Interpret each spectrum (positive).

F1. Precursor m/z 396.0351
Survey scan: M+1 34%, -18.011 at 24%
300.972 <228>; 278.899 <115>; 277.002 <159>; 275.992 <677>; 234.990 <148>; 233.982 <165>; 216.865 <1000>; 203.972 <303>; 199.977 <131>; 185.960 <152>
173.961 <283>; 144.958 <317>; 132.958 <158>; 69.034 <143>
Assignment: Reads as inorganic or metal-containing ion. It comes off at 3.0 min. Energy setting: 40.

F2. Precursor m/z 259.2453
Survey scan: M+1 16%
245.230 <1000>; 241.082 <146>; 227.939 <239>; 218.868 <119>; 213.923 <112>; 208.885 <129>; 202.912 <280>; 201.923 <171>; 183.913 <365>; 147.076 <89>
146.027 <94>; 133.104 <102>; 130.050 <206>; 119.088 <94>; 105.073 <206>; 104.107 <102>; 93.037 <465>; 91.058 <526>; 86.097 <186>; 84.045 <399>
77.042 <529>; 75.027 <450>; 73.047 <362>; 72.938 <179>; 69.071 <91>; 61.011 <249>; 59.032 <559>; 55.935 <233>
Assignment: No confident match or formula. It comes off at 3.0 min. Energy setting: 40.

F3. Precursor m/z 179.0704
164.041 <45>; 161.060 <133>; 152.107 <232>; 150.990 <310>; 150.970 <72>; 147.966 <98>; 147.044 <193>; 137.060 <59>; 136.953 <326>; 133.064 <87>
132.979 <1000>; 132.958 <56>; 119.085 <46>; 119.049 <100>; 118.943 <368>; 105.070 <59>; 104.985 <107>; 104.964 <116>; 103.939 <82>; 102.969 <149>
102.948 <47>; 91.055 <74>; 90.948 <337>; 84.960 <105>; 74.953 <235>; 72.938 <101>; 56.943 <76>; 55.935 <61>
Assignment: Best ion formula, uncertain: C10H11O3+. This spectrum alone may not be enough to confirm it. Some main peaks are unassigned, so the spectrum may be mixed. The spectrum may be mixed. It comes off at 3.0 min. Energy setting: 40.

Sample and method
Source: Triticum aestivum
MS platform: Thermo Q Exactive HF-X Orbitrap
Strain: Zhoumai 22
Material: grain
Method: positive polarity, C18
Extract: 80% methanol
Sample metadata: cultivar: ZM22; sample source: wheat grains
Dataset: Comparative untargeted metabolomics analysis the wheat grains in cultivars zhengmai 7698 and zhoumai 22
